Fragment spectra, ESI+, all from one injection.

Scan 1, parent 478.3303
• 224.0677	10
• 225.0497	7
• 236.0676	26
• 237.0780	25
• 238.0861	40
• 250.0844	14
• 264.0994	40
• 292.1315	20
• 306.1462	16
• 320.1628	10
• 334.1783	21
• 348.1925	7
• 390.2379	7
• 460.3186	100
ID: C31H44NO3+; most likely C31H43NO3 as [M+H]+. No structure assigned. It comes off at 1252 s.
Peak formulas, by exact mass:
- 237.0780: C15H11NO2+•
- 238.0861: C15H12NO2+
- 250.0844: C16H12NO2+
- 292.1315: C19H18NO2+
- 320.1628: C21H22NO2+
- 334.1783: C22H24NO2+
- 460.3186: C31H42NO2+ (H2O lost)

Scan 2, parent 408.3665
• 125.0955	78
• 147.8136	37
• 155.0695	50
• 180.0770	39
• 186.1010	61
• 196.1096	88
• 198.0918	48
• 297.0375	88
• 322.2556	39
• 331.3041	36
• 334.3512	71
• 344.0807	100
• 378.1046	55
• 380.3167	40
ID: Low-mass fragments fit 155.0695 C8H11O3+, 125.0955 C8H13O+. It comes off at 1272 s.

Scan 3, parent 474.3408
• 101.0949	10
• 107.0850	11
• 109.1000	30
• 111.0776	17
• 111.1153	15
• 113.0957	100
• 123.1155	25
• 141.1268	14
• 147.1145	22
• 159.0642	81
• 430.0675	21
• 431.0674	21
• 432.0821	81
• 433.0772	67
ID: Low-mass fragments fit 141.1268 C9H17O+, 113.0957 C7H13O+, 107.0850 C8H11+. It comes off at 1211 s.

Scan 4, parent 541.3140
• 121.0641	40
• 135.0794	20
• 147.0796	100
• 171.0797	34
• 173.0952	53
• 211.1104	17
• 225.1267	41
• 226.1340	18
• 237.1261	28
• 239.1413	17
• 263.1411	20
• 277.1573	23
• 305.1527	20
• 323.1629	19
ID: Tentatively Ciclesonide, CC(C)C(=O)OCC(=O)C12OC(C3CCCCC3)OC1CC1C3CCC4=CC(=O)C=CC4(C)C3C(O)CC12C (C32H44O7, [M+H]+). Class: Steroids and steroid derivatives. It comes off at 1149 s.
Possible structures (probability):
- Ciclesonide, CC(C)C(=O)OCC(=O)C12OC(C3CCCCC3)OC1CC1C3CCC4=CC(=O)C=CC4(C)C3C(O)CC12C as [M+H]+, p=0.66
- CC(=O)C12OC(C3CCCCC3)OC1CC1C3CCC4=CC(=O)C(OC(=O)C(C)C)=CC4(C)C3C(O)CC12C as [M+H]+, p=0.07
- CCCCCCOC(=O)OCC(=O)C12OC(CCC)OC1CC1C3CC=C4CC(=O)C=CC4(C)C3C(O)CC12C as [M+H-H2O]+, p=0.05
- CC(C)C(=O)OCC(=O)C1C2CC3C4CCC5=CC(=O)C=C(OC(C6CCCCC6)O2)C5(C)C4C(O)CC31C as [M+H]+, p=0.05
- not listed, p=0.17
Peak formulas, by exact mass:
- 121.0641: C8H9O+
- 135.0794: C9H11O+
- 147.0796: C10H11O+
- 171.0797: C12H11O+
- 173.0952: C12H13O+
- 211.1104: C15H15O+
- 225.1267: C16H17O+
- 226.1340: C16H18O+•
- 237.1261: C17H17O+
- 239.1413: C17H19O+
- 263.1411: C19H19O+
- 277.1573: C20H21O+
- 305.1527: C21H21O2+
- 323.1629: C21H23O3+

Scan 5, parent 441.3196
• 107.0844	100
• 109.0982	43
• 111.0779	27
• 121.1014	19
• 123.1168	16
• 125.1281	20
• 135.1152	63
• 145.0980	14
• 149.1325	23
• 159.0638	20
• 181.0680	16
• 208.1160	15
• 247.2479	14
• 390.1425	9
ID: Best ion formula, uncertain: C25H45O6+. It comes off at 1239 s.

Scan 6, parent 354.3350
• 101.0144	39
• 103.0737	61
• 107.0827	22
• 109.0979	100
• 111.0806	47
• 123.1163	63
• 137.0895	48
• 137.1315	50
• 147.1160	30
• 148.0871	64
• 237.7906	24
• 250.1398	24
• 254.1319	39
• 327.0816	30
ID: Best ion formula, uncertain: C22H44NO2+. A better scan would help confirm this. Much of the strong signal is not assigned to this ion. It comes off at 1244 s.

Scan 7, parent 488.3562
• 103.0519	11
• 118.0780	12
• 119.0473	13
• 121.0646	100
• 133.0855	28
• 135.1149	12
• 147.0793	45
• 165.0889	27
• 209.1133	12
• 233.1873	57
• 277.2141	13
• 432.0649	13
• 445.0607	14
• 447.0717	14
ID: Best ion formula, uncertain: C26H50NO7+. Much of the strong signal is not assigned to this ion. It comes off at 996 s.

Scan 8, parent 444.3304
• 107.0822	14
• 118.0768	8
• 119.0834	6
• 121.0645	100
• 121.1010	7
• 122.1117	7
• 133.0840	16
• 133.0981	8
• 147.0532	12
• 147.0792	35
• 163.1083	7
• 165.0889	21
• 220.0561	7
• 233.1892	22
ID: Best ion formula, uncertain: C24H46NO6+. It comes off at 1001 s.
Peak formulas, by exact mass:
- 121.0645: C8H9O+
- 121.1010: C9H13+
- 147.0792: C10H11O+
- 233.1892: C16H25O+

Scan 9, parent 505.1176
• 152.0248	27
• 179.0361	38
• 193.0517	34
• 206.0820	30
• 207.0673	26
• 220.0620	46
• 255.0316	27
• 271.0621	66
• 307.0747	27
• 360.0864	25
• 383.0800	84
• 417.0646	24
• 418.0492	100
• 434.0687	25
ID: No annotation. It comes off at 1114 s.

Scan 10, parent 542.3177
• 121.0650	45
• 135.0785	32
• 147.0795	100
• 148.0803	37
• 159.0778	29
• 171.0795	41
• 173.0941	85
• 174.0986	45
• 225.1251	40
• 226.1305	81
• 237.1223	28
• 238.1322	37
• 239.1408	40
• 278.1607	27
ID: The ion is C32H45O7+. What was isolated is the M+1 isotope of that ion. It comes off at 1170 s.

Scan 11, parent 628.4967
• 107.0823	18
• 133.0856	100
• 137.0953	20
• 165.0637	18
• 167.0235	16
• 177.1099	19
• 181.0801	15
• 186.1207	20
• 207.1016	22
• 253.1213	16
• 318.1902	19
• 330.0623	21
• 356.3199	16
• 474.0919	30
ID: Low-mass fragments fit 137.0953 C9H13O+, 133.0856 C6H13O3+. Often a marker: 133.0856 (polyethylene glycol unit); isomers are possible. It comes off at 1253 s.

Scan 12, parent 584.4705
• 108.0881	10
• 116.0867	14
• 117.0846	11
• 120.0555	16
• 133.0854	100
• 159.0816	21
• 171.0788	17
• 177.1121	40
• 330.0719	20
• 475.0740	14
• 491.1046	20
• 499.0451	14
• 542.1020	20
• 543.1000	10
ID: Best ion formula, uncertain: C30H66NO9+. It comes off at 1257 s.
Possible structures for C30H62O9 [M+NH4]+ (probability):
- CCCCCCCCCCCCCCOCCOCCOCCOCCOCCOCCOCCOCCO, p=0.38
- not listed, p=0.62
Peak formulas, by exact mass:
- 133.0854: C6H13O3+
- 171.0788: C12H11O+
- 177.1121: C8H17O4+

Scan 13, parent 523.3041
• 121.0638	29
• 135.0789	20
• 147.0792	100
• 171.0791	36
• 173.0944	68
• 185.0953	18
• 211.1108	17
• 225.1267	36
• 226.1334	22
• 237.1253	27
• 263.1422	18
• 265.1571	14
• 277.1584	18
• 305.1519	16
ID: Tentatively Ciclesonide, CC(C)C(=O)OCC(=O)C12OC(C3CCCCC3)OC1CC1C3CCC4=CC(=O)C=CC4(C)C3C(O)CC12C or a related isomer (C32H44O7, [M+H-H2O]+). Class: Steroids and steroid derivatives. It comes off at 1152 s.
Peak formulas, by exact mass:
- 121.0638: C8H9O+
- 147.0792: C10H11O+
- 171.0791: C12H11O+
- 185.0953: C13H13O+
- 211.1108: C15H15O+
- 225.1267: C16H17O+
- 226.1334: C16H18O+•
- 263.1422: C19H19O+
- 265.1571: C19H21O+
- 277.1584: C20H21O+
- 305.1519: C21H21O2+

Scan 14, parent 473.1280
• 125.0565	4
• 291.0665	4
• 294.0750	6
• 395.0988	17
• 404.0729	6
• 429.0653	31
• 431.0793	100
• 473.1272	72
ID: C27H23Cl2N4+; most likely C27H22Cl2N4 as [M+H]+. No structure assigned. It comes off at 1254 s.

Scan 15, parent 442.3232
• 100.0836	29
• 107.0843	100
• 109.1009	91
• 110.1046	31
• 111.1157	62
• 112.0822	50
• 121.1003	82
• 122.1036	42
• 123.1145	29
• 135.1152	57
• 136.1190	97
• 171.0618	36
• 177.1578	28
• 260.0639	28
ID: Low-mass fragments fit 121.1003 C9H13+, 109.1009 C8H13+. It comes off at 1230 s.

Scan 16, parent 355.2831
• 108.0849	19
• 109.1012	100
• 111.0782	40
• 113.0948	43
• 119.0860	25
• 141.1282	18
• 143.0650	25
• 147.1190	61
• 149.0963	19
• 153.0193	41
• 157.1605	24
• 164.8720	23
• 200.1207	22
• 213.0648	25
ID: The ion is C21H39O4+. Much of the strong signal is not assigned to this ion. It comes off at 1030 s.

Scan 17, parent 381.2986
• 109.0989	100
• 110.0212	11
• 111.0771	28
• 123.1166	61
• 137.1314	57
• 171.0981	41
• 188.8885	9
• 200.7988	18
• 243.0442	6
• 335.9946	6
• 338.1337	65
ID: Best ion formula, uncertain: C23H41O4+. Much of the strong signal is not assigned to this ion. It comes off at 1291 s.

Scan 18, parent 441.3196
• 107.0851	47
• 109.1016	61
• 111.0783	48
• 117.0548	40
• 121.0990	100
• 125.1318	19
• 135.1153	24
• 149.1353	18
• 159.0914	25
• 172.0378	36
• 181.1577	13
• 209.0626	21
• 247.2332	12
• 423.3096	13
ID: Best ion formula, uncertain: C25H45O6+. Much of the strong signal is not assigned to this ion. It comes off at 1283 s.

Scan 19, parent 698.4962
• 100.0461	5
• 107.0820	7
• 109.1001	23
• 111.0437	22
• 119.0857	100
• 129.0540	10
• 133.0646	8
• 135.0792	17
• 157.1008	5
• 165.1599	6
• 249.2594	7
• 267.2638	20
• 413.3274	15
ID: Low-mass fragments fit 157.1008 C12H13+, 129.0540 C6H9O3+, 111.0437 C6H7O2+. It comes off at 1334 s.

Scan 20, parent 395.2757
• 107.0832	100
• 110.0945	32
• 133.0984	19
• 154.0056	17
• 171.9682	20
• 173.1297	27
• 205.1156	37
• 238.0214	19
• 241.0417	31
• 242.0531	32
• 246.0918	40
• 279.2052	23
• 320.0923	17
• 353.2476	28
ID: Best ion formula, uncertain: C21H40NaO5+. Much of the strong signal is not assigned to this ion. It comes off at 1015 s.

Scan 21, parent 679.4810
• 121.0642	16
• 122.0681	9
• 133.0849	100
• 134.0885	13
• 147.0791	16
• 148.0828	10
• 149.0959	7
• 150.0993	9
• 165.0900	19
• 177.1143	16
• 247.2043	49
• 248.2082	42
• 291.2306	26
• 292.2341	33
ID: Low-mass fragments fit 149.0959 C10H13O+, 133.0849 C6H13O3+, 121.0642 C8H9O+. Often a marker: 133.0849 (polyethylene glycol unit); isomers are possible. It comes off at 1052 s.

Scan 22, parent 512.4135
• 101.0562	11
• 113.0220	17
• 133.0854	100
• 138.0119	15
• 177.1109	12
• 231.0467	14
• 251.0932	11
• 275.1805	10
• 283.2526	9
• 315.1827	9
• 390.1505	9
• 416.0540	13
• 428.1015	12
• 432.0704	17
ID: Best ion formula, uncertain: C26H58NO8+. It comes off at 1125 s.
Possible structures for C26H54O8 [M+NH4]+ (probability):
- Dodecylheptaglycol, CCCCCCCCCCCCOCCOCCOCCOCCOCCOCCOCCO, p=0.30
- not listed, p=0.70
Peak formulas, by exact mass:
- 113.0220: C5H5O3+
- 133.0854: C6H13O3+
- 177.1109: C8H17O4+

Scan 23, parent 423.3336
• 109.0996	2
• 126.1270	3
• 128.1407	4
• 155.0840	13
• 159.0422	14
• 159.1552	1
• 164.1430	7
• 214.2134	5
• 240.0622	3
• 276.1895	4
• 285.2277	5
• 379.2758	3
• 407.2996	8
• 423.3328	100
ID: Low-mass fragments fit 164.1430 C11H18N+, 126.1270 C8H16N+. It comes off at 1306 s.

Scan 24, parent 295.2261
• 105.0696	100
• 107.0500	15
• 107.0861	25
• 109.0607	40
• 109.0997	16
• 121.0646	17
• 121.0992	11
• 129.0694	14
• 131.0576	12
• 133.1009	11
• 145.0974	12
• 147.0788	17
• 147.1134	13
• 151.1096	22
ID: Best ion formula, uncertain: C18H31O3+. A better scan would help confirm this. It comes off at 1014 s.

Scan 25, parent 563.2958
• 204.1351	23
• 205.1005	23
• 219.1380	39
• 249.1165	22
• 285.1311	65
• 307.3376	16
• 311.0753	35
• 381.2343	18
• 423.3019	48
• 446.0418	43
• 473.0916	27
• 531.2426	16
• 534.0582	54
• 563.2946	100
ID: The ion is C32H44NaO7+. This ion alone may not settle the call. It comes off at 1154 s.

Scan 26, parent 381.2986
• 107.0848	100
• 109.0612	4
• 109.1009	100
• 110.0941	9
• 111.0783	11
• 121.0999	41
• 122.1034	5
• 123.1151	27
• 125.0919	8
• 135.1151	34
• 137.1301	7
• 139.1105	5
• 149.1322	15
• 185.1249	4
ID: Low-mass fragments fit 149.1322 C11H17+, 109.1009 C8H13+, 107.0848 C8H11+. It comes off at 1224 s.

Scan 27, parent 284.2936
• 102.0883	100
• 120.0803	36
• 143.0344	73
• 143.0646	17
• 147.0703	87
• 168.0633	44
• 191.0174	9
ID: Best ion formula, uncertain: C18H38NO+. Much of the strong signal is not assigned to this ion. It comes off at 1306 s.

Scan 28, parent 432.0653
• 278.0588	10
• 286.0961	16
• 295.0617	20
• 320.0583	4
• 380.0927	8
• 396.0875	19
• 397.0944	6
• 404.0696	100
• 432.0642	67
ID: Neutral losses: CO to 404.0696, HCl to 396.0875. Ranked ion formulas (unconfirmed): C24H16Cl2N3O+ 0.44. It comes off at 1068 s.

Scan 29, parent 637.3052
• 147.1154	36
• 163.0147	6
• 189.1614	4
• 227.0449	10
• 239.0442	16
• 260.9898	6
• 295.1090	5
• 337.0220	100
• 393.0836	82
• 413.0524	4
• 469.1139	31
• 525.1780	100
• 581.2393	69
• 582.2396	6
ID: Best ion formula, uncertain: C33H51O8P2+. It comes off at 1202 s.
Possible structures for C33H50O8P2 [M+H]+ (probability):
- CC(C)(C)c1ccc(OP2(=O)OCC3(CO2)COP(=O)(Oc2ccc(C(C)(C)C)cc2C(C)(C)C)OC3)c(C(C)(C)C)c1, p=0.47
- not listed, p=0.53
Peak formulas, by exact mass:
- 147.1154: C11H15+
- 163.0147: C5H8O4P+
- 227.0449: C10H12O4P+
- 239.0442: C4H17O7P2+
- 295.1090: C15H20O4P+
- 337.0220: C11H15O8P2+
- 393.0836: C15H23O8P2+
- 413.0524: C17H19O8P2+
- 525.1780: C25H35O8P2+
- 581.2393: C29H43O8P2+ (C4H8 lost)

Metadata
Species named by the depositors: Environmental
Acquired on: Agilent 6545 LC/Q-TOF
This injection: treatment: Clofazimine; medium: GAM medium
Dataset: Drug metabolism by the human gut microbiome
Accession: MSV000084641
